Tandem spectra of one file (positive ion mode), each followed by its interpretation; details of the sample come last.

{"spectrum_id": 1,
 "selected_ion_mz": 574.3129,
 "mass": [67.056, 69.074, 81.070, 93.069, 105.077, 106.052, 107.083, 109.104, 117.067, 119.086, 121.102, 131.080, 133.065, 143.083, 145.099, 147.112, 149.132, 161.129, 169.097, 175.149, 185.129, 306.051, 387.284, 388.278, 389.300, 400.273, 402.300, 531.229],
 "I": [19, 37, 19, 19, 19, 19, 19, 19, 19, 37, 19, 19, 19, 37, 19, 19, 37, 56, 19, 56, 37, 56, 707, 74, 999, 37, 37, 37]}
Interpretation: Best ion formula, uncertain: C28H49NO9P+. Estimated probability 0.59. Observed at 3.6 min.
Fragment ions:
  175.149 C13H19+

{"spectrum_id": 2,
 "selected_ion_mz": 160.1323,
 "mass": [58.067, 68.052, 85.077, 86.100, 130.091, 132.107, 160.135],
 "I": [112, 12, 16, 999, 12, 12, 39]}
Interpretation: Best ion formula, uncertain: C8H18NO2+. This scan alone may not settle the call. Some main peaks are unassigned, so the spectrum may be mixed. Observed at 3.6 min.

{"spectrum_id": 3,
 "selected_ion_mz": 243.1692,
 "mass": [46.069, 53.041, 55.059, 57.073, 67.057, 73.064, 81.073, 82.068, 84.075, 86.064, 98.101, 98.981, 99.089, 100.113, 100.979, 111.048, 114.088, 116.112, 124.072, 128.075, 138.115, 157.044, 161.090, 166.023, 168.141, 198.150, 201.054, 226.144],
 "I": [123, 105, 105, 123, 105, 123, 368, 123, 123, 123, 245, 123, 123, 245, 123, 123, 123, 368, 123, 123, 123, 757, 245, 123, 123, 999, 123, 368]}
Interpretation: Best ion formula, uncertain: C12H23N2O3+. Some main peaks are unassigned, so the spectrum may be mixed. Observed at 3.6 min.

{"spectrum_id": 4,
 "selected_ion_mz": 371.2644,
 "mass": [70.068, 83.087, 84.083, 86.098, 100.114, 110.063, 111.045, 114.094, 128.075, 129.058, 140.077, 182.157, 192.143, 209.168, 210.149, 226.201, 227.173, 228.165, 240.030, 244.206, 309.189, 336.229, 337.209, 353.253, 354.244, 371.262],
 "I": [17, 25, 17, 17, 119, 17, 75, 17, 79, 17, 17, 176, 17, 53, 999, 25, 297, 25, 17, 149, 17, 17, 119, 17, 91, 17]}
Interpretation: [M+H]+ of C18H34N4O4; a weak lead is N'-[6-[(6-amino-6-oxohexanoyl)amino]hexyl]hexanediamide, NC(=O)CCCCC(=O)NCCCCCCNC(=O)CCCCC(N)=O or something close to it. Estimated probability 0.53. Observed at 3.6 min.
Fragment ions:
  100.114 C6H14N+
  111.045 C6H7O2+
  182.157 C11H20NO+ (C7H15N3O3 lost)
  209.168 C12H21N2O+ (C6H14N2O3 lost)
  244.206 C17H26N+ (CH9N3O4 lost)
  354.244 C18H32N3O4+ (NH3 lost)
Structure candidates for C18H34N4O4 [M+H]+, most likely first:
  N'-[6-[(6-amino-6-oxohexanoyl)amino]hexyl]hexanediamide, NC(=O)CCCCC(=O)NCCCCCCNC(=O)CCCCC(N)=O: 0.44
  something else: 0.56

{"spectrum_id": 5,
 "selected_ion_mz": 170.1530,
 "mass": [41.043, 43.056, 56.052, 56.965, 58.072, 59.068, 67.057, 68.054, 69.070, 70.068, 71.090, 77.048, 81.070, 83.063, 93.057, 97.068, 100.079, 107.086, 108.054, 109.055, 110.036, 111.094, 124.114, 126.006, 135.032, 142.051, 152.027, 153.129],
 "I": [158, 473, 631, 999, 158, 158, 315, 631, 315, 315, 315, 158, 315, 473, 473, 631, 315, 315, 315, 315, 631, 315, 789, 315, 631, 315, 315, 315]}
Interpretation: Best ion formula, uncertain: C10H20NO+. Some main peaks are unassigned, so the spectrum may be mixed. Observed at 3.6 min.

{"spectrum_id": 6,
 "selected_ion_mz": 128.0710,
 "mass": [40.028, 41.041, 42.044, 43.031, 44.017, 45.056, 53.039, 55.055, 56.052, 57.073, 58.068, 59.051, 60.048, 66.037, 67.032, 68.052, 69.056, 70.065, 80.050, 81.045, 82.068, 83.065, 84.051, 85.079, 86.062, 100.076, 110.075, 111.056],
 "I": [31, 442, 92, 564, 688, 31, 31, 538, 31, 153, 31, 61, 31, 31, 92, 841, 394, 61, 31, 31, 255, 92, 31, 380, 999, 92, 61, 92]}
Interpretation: C6H10NO2+; most likely C6H9NO2 as [M+H]+. No structure assigned. Some main peaks are unassigned, so the spectrum may be mixed. Observed at 3.6 min.

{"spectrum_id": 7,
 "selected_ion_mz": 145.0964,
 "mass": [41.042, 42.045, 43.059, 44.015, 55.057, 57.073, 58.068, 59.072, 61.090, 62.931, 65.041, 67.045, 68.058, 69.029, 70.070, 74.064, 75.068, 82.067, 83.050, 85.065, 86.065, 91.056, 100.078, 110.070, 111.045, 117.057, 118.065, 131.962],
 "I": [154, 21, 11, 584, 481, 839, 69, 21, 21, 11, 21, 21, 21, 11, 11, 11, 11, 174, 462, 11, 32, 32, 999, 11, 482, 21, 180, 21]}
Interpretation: [M+H]+ of C6H12N2O2; a weak lead is Adipamide, NC(=O)CCCCC(N)=O or something close to it. Some main peaks are unassigned, so the spectrum may be mixed. Observed at 3.6 min.

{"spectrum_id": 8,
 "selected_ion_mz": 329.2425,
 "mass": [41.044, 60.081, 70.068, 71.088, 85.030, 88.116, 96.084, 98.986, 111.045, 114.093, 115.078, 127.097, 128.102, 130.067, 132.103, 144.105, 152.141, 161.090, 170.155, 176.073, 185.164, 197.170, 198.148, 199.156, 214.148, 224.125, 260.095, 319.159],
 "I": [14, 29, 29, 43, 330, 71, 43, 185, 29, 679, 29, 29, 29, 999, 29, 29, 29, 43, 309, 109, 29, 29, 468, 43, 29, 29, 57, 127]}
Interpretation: C17H33N2O4+; most likely C17H32N2O4 as [M+H]+. No structure assigned. Likely class: Fatty Acyls. This scan alone may not settle the call. Estimated probability 0.93. Observed at 3.6 min.
Fragment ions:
  85.030 C4H5O2+
  114.093 C6H12NO+
  130.067 C9H8N+ (C8H25NO4 lost)
  170.155 C10H20NO+ (C7H13NO3 lost)
  176.073 C10H10NO2+ (C7H23NO2 lost)
Structure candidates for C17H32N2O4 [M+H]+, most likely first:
  CCCCCNC(=O)CCCCC(=O)NCCCCCC(=O)O (in silico): 0.19
  something else: 0.81

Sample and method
Sample origin: Haliotis discus hannai
Mass spectrometer: ABI Sciex 5600 TripleTOF
Acclimation: 30 °C for 62 days
Material: hepatopancreas
Method: positive ion mode, HILIC
Treatment: 31 °C acute heat for 3 hours
Sample: chromatography: HILIC; Acquity UPLC BEH Amide (100 x 2.1mm, 1.7µm); heat exposure: group H exposure to 31°C for 3hours
Dataset: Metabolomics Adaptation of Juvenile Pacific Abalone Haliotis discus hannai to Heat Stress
